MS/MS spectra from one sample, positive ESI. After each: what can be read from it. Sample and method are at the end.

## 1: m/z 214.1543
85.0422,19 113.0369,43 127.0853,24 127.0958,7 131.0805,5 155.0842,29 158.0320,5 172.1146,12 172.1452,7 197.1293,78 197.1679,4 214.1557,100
Ion formula probably C10H20N3O2+. This scan alone may not settle the call. Eluted at 7.4 min.

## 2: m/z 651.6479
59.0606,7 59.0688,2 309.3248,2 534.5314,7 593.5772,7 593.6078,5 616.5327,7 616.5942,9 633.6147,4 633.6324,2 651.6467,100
Reads as inorganic or metal-containing ion. Eluted at 8.2 min.

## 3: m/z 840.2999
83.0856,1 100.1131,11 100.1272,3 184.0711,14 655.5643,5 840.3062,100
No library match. No formula scored well. Low-mass fragments fit 100.1131 C6H14N+, 83.0856 C6H11+. Eluted at 8.5 min.

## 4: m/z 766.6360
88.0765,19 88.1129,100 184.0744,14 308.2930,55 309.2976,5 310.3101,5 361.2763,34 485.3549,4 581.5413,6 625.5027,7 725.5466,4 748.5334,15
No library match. No formula scored well. Low-mass fragments fit 88.1129 C5H14N+, 88.0765 C4H10NO+. Eluted at 8.7 min.

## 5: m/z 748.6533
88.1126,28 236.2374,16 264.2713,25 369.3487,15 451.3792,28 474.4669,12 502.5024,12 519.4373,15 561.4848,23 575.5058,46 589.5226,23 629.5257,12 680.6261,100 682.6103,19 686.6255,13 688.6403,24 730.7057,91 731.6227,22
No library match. No formula scored well. Low-mass fragments fit 88.1126 C5H14N+. Eluted at 9.2 min.

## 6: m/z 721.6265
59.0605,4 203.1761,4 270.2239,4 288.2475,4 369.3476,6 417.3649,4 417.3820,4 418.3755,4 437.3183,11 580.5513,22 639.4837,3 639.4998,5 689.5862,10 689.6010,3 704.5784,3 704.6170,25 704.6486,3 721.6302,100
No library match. No formula scored well. Mass differences fit CH4O to 689.6010. Low-mass fragments fit 59.0605 C2H7N2+. Eluted at 10.0 min.

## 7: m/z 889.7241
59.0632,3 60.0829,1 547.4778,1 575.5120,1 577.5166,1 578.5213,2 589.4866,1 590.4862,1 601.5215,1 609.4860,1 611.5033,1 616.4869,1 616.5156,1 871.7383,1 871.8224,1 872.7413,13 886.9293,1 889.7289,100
The ion is C56H98NaO6+. This ion alone may not settle the call. Eluted at 10.1 min.

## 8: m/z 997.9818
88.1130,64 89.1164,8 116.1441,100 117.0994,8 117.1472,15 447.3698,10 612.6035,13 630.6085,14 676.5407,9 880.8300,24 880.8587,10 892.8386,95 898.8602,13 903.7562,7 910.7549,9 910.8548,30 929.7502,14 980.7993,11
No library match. No formula scored well. Low-mass fragments fit 116.1441 C7H18N+, 88.1130 C5H14N+. Eluted at 10.2 min.

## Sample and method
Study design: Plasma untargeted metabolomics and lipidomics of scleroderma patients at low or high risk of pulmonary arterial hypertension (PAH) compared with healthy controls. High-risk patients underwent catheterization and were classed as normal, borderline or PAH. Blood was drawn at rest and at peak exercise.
Run type: pooled QC
Method: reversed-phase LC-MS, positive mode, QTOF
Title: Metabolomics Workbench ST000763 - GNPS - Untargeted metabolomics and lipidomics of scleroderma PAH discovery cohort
